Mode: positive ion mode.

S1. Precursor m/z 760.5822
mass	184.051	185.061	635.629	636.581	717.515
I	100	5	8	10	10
label	-	C12H9O2+	-	-	-
ID: Tentative composition C42H83NO8P+. This scan alone may not settle the call. (p = 0.80). Retention time: 21.3 min.

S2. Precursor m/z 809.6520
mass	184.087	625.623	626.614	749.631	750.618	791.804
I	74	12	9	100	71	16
label	C13H12O+•	C39H81N2O3+	-	C45H86N2O4P+ (loss of C2H4O2)	C45H85NO5P+ (loss of C2H5NO)	-
ID: Probably SM 42:4;O2, C47H89N2O6P, as [M+H]+. This scan alone may not settle the call. (p = 0.79). Retention time: 21.3 min.

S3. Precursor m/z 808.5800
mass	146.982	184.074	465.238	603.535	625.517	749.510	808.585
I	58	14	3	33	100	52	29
label	C2H5NaO4P+	-	-	C39H71O4+	-	C41H75NaO8P+ (loss of C3H9N)	C44H84NNaO8P+ (precursor)
ID: Tentative composition C44H84NNaO8P+. Likely class: Glycerophospholipids. (p = 0.64). Retention time: 21.3 min.

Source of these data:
Mass spectrometer: LTQ Velos ETD
Study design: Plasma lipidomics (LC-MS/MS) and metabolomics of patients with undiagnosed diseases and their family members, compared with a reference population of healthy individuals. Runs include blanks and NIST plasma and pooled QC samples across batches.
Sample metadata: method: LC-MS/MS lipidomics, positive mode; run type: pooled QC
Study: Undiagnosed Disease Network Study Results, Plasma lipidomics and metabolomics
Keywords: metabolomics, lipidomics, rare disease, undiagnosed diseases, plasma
